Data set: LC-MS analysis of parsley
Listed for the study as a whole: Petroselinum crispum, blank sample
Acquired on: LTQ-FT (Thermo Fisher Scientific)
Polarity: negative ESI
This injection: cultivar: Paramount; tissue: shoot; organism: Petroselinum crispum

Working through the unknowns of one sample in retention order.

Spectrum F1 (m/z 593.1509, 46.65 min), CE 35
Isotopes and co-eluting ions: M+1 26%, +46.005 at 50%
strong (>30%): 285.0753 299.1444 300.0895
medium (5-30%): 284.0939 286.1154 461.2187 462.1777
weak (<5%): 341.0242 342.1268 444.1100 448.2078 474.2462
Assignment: Ion formula probably C27H29O15-. A better scan would help confirm this. Much of the strong signal is not assigned to this ion.

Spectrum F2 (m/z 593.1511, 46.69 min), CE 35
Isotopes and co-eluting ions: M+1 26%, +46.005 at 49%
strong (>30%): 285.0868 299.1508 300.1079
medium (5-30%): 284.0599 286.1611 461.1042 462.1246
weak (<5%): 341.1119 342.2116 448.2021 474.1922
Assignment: Ion formula probably C27H29O15-. A better scan would help confirm this.

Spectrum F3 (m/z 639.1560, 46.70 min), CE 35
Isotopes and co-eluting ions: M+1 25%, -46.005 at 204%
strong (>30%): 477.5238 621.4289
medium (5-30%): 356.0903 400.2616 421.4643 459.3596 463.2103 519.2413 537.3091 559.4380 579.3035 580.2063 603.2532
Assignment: Ion formula probably C28H31O17-. Much of the strong signal is not assigned to this ion.

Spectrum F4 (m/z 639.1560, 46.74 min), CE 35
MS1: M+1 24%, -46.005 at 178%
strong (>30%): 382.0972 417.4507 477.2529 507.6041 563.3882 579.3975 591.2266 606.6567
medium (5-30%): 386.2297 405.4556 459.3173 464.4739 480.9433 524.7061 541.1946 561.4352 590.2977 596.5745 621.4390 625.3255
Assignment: Ion formula probably C28H31O17-. Much of the strong signal is not assigned to this ion.

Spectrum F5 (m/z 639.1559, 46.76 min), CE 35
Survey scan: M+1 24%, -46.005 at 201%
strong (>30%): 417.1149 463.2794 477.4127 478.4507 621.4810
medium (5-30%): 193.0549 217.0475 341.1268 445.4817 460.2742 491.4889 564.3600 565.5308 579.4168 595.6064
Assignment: Ion formula probably C28H31O17-. Much of the strong signal is not assigned to this ion.

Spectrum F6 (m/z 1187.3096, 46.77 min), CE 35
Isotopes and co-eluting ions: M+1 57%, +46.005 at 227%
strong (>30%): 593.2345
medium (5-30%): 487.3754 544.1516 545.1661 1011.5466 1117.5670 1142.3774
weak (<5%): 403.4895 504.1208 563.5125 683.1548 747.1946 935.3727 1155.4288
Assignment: Ion formula probably C54H59O30-. Much of the strong signal is not assigned to this ion.

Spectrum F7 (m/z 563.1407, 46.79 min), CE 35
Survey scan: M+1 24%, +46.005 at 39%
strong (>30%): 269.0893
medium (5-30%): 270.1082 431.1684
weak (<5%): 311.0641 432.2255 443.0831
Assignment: Ion formula C26H27O14-; adduct and structure open. A better scan would help confirm this.

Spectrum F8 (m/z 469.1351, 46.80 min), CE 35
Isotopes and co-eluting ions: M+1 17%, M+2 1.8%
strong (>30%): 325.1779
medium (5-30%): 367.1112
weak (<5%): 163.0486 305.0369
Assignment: Ion formula probably C21H25O12-. A better scan would help confirm this. Much of the strong signal is not assigned to this ion.

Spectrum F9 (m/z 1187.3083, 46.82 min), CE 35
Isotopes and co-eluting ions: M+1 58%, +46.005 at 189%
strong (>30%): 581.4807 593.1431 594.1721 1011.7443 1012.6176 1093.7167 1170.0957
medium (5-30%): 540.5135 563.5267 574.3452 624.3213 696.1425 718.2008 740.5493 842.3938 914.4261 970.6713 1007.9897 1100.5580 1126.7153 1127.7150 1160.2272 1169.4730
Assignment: Ion formula probably C54H59O30-. Much of the strong signal is not assigned to this ion.

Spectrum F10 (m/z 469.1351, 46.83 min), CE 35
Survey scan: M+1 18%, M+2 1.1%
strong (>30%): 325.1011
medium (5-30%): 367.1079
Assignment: Ion formula probably C21H25O12-. A better scan would help confirm this. Much of the strong signal is not assigned to this ion.

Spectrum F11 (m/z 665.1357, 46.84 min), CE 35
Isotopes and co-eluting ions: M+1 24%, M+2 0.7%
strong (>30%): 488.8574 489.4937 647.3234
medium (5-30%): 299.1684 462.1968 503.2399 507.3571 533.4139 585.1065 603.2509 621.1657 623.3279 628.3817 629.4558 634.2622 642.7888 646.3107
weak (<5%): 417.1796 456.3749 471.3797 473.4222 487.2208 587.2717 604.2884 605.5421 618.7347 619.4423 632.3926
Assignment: Ion formula probably C29H29O18-. A better scan would help confirm this. Much of the strong signal is not assigned to this ion.

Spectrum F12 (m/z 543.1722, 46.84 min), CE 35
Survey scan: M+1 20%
strong (>30%): 403.2263 421.1339 [C17H25O12-]
weak (<5%): 359.2321 385.0870 525.2789
Assignment: Ion formula probably C24H31O14-.

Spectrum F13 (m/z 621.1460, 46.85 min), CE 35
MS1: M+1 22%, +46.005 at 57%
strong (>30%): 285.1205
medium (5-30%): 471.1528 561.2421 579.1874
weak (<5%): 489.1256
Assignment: Ion formula C28H29O16-; adduct and structure open. A better scan would help confirm this.

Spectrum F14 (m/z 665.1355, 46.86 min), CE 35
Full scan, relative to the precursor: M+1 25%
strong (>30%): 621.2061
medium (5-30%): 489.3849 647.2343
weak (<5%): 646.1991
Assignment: Ion formula probably C29H29O18-. A better scan would help confirm this. Much of the strong signal is not assigned to this ion.

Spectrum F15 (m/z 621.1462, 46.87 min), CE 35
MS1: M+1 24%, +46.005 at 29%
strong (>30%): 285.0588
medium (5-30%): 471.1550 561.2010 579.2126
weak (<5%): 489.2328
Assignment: Ion formula probably C28H29O16-. A better scan would help confirm this.

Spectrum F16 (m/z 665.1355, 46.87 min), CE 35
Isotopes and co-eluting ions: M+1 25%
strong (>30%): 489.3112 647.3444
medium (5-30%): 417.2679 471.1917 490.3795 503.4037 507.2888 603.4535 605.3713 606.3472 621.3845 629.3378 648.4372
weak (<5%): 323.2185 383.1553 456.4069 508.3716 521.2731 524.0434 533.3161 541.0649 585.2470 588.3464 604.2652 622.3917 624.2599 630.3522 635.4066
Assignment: Ion formula probably C29H29O18-. A better scan would help confirm this. Much of the strong signal is not assigned to this ion.

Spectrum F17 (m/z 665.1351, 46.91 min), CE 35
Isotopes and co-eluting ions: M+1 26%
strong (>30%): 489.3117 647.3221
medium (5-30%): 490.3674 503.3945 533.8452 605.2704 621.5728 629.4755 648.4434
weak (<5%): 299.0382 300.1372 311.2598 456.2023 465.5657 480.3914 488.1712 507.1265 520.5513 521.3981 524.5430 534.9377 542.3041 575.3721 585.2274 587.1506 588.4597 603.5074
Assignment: Ion formula probably C29H29O18-. A better scan would help confirm this. Much of the strong signal is not assigned to this ion.

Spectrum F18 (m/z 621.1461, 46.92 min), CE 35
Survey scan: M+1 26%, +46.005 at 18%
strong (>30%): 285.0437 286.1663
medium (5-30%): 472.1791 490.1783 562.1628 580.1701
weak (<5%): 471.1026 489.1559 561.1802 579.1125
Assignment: Ion formula probably C28H29O16-. A better scan would help confirm this. Much of the strong signal is not assigned to this ion.

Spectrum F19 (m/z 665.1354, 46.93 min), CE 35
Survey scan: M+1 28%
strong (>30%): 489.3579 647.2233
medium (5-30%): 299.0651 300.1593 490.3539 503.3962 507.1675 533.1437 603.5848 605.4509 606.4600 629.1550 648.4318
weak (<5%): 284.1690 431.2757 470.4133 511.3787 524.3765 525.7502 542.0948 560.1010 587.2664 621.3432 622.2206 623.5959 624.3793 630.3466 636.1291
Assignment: Ion formula probably C29H29O18-. A better scan would help confirm this. Much of the strong signal is not assigned to this ion.
